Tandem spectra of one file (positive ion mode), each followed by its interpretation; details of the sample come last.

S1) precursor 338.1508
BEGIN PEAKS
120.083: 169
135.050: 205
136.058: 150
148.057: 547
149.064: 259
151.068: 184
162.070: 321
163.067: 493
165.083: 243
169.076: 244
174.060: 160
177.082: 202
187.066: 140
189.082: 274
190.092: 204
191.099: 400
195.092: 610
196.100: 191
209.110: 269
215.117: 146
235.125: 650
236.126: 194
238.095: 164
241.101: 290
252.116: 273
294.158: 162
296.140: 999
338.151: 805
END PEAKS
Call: Tentative composition C16H21FN3O4+. This scan alone may not settle the call. Observed at 193 s.
Fragment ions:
  m/z 338.151 precursor
  m/z 296.140 C14H19FN3O3+ (loss of C2H2O)
  m/z 235.125 C13H16FN2O+ (loss of C3H5NO3)
  m/z 215.117 C13H15N2O+ (loss of C3H6FNO3)
  m/z 209.110 C11H14FN2O+ (loss of C5H7NO3)
  m/z 191.099 C11H12FN2+ (loss of C5H9NO4)
  m/z 189.082 C11H10FN2+ (loss of C5H11NO4)
  m/z 187.066 C11H8FN2+ (loss of C5H13NO4)
  m/z 177.082 C10H10FN2+ (loss of C6H11NO4)
  m/z 165.083 C9H10FN2+ (loss of C7H11NO4)
  m/z 163.067 C9H8FN2+ (loss of C7H13NO4)
  m/z 162.070 C10H9FN+ (loss of C6H12N2O4)
  m/z 151.068 C8H8FN2+ (loss of C8H13NO4)
  m/z 120.083 C5H11FNO+

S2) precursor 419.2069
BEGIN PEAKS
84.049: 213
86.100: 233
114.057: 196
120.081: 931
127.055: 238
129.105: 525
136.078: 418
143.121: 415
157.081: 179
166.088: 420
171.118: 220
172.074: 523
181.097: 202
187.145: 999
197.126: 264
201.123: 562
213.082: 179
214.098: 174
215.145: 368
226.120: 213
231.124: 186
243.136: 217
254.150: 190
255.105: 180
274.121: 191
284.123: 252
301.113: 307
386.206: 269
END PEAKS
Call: Small ions: 127.055 C10H7+, 120.081 C8H10N+. Commonly read as 120.081 (phenylalanine immonium), though other structures fit. Observed at 198 s.

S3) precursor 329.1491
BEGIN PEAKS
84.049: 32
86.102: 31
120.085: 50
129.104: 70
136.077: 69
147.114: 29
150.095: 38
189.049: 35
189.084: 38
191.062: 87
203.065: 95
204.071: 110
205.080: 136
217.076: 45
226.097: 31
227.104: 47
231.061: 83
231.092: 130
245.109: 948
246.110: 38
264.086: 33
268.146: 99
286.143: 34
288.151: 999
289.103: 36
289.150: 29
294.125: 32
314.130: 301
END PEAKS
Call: Tentative composition C18H21N2O4+. This scan alone may not settle the call. Much of the strong signal is not assigned to this ion. Observed at 194 s.

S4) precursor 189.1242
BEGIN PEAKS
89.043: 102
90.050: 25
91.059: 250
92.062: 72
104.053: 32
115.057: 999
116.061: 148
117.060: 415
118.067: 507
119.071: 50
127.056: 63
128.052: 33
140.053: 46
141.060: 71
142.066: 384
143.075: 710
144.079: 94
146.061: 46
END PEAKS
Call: Tentative composition C8H17N2O3+. Much of the strong signal is not assigned to this ion. Observed at 37 s.

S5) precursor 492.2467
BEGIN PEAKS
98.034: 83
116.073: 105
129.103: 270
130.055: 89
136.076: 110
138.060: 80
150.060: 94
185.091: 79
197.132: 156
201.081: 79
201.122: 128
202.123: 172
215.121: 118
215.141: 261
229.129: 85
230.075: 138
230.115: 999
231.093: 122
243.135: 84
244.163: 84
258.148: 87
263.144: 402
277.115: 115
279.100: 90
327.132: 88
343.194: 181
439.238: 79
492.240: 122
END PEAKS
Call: Small ions: 129.103 C6H13N2O+, 98.034 C3H4N3O+. Observed at 181 s.

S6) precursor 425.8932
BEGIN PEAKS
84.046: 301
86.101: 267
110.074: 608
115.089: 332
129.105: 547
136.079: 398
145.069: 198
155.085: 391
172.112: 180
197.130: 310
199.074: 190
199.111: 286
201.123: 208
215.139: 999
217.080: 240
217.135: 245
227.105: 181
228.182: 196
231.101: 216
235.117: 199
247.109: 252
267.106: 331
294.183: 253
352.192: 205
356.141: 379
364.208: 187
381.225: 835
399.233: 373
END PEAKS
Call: Small ions: 172.112 C12H14N+, 84.046 C4H6NO+. Commonly read as 84.046 (glutamate or glutamine fragment), though other structures fit. Observed at 182 s.

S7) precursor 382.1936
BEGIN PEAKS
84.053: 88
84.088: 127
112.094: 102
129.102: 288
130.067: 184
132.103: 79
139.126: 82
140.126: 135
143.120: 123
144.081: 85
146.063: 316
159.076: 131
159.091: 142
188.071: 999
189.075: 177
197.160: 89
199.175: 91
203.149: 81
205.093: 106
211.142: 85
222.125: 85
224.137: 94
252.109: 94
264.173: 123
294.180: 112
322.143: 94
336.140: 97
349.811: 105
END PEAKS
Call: Tentatively Asp-Leu-Ile, CCC(C)C(NC(=O)C(CC(C)C)NC(=O)C(N)CC(=O)O)C(=O)O or a related isomer (C16H29N3O6, [M+Na]+). Class: Polypeptides. This ion alone may not settle the call. Observed at 221 s.
Fragment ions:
  m/z 336.140 C15H23NNaO6+ (loss of CH6N2)
  m/z 264.173 C14H22N3O2+ (loss of C2H7NaO4)
  m/z 224.137 C9H19N3NaO2+ (loss of C7H10O4)
  m/z 211.142 C9H20N2NaO2+ (loss of C7H9NO4)
  m/z 188.071 C11H10NO2+ (loss of C5H19N2NaO4)
  m/z 159.076 C6H11N2O3+
  m/z 144.081 C10H10N+
  m/z 132.103 C6H14NO2+
  m/z 129.102 C6H13N2O+

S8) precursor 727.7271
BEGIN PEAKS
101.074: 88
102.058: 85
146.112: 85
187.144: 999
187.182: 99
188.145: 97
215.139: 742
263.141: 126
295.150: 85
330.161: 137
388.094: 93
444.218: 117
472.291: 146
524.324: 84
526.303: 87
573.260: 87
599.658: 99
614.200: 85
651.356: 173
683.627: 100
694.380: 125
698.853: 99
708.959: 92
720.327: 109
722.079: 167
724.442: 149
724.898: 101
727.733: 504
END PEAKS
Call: Formula candidates: C45H95N2O4+ (score 0.11, explains 36%). Observed at 254 s.

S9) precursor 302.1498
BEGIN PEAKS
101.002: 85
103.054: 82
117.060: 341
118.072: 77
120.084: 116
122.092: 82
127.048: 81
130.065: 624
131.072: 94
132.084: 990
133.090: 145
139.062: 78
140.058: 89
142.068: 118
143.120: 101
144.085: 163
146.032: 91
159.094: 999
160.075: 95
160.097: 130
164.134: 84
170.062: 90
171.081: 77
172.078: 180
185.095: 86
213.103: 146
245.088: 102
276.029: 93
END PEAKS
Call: Tentative composition C16H20N3O3+. Much of the strong signal is not assigned to this ion. Observed at 196 s.

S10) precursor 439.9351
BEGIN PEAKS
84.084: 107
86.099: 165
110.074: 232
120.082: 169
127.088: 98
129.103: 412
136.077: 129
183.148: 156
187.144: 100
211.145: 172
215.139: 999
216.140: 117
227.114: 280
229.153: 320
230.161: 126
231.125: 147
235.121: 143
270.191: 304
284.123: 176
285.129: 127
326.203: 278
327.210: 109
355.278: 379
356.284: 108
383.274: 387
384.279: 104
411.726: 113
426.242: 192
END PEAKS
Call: Small ions: 136.077 C8H10NO+, 127.088 C6H11N2O+, 120.082 C8H10N+. Commonly read as 120.082 (phenylalanine immonium), though other structures fit. Observed at 211 s.

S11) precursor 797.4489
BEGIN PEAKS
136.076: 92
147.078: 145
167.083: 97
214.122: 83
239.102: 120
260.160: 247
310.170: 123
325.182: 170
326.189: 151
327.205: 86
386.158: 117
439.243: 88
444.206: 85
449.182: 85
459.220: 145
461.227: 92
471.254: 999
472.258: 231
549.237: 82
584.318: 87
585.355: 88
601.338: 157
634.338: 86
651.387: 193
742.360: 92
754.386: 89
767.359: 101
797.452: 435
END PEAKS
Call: Tentative composition C35H61N10O11+. This scan alone may not settle the call. Observed at 217 s.
Fragment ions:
  m/z 797.452 precursor
  m/z 167.083 C8H11N2O2+
  m/z 136.076 C8H10NO+

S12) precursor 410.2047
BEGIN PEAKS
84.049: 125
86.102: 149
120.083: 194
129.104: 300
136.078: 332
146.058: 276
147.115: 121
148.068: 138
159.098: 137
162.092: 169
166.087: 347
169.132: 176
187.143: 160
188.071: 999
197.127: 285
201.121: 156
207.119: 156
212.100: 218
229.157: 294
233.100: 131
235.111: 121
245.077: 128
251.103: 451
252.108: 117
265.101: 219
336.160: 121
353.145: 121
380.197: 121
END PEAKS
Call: Mass differences fit CH2O to 380.197, C12H20O10 to 86.102. Small ions: 129.104 C6H13N2O+. Observed at 197 s.

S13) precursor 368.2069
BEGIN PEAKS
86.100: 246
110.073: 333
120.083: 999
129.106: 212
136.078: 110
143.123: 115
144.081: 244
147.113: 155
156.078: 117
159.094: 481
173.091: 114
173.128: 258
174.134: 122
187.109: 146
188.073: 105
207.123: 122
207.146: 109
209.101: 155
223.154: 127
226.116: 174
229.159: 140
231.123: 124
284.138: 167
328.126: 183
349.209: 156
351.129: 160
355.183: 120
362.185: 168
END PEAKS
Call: Small ions: 147.113 C6H15N2O2+, 144.081 C10H10N+. Observed at 198 s.

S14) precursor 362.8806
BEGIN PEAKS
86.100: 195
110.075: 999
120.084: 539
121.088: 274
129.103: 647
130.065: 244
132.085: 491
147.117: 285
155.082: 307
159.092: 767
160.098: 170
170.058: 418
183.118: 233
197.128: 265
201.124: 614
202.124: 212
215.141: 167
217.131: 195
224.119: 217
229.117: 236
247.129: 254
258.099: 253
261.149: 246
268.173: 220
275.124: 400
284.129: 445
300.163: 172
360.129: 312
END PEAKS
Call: Small ions: 147.117 C11H15+, 130.065 C9H8N+, 129.103 C6H13N2O+. Commonly read as 130.065 (indole methylene), though other structures fit. Observed at 180 s.

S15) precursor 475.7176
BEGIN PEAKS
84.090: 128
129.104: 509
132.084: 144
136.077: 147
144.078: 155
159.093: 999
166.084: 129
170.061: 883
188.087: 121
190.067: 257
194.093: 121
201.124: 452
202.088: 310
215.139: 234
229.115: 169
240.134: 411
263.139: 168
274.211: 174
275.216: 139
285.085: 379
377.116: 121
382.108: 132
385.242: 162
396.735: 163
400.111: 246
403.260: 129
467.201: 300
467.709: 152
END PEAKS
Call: Small ions: 129.104 C6H13N2O+. Observed at 228 s.

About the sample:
Sample origin: Homo sapiens
Mass spectrometer: maXis
Preparation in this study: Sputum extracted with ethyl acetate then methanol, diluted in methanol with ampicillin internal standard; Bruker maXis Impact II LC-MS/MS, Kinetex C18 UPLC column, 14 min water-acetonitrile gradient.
Method: Bruker maXis Impact II, C18 reversed-phase LC-MS/MS
Extract: ethyl acetate and methanol
Clinical group: cystic fibrosis
Material: sputum
Study: Longitudinal CF Sputum Samples
MassIVE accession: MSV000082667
